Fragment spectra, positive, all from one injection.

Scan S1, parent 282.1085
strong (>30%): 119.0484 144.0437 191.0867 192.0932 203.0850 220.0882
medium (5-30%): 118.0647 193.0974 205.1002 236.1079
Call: Probably not a sample metabolite as such: calcium adduct ion, CaC12H22N2OS+. (p = 0.64). tR 457 s.

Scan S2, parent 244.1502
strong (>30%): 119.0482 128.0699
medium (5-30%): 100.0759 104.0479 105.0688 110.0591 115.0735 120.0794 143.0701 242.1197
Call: Ranked ion formulas (unconfirmed): C12H22NO4+, score 0.29. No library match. tR 458 s.

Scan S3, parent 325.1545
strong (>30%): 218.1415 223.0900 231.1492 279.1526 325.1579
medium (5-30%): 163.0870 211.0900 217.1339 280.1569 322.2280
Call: Ranked ion formulas (unconfirmed): C16H25N2O3S+, score 0.33. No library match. tR 460 s.

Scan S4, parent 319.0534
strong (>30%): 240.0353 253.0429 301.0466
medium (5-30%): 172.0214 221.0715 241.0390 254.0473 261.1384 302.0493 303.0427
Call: Ranked ion formulas (unconfirmed): C9H16N2NaO7S+, score 0.29. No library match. tR 460 s.

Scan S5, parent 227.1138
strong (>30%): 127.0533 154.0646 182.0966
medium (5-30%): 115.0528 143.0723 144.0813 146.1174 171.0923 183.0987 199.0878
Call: Ranked ion formulas (unconfirmed): C14H15N2O+, score 0.23. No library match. tR 461 s.

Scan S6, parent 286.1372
strong (>30%): 144.0441 [C9H6NO+] 145.0749 171.0548 286.1407 [C15H21NNaO3+ (precursor)]
medium (5-30%): 116.0480 118.0658 [C8H8N+] 143.0587 189.0663 211.1438 221.0917
Call: C15H21NNaO3+; most likely C15H21NO3 as [M+Na]+. No structure assigned. Another ion of the same compound would help confirm this. (p = 0.84). tR 469 s.

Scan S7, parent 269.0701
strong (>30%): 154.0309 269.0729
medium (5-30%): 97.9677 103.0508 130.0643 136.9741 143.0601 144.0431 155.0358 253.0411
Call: No formula scored well. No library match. tR 484 s.

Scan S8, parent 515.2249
strong (>30%): 255.1127 283.1079 303.1118 344.1756 [C22H22N3O+]
medium (5-30%): 256.1148 275.1181 [C18H15N2O+] 284.1116 304.1172 345.1782 372.1703
Call: C29H31N4O5+; most likely C29H30N4O5 as [M+H]+. No structure assigned. Likely class: Carboxylic acids and derivatives. (p = 0.86). tR 494 s.

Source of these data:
Species: Photorhabdus or Xenorhabdus
Instrument: impact
Preparation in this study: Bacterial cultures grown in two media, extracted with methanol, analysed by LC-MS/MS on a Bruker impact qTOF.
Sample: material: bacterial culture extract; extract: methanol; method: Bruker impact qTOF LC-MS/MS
Project: PhotoXeno Thai screen
Tags: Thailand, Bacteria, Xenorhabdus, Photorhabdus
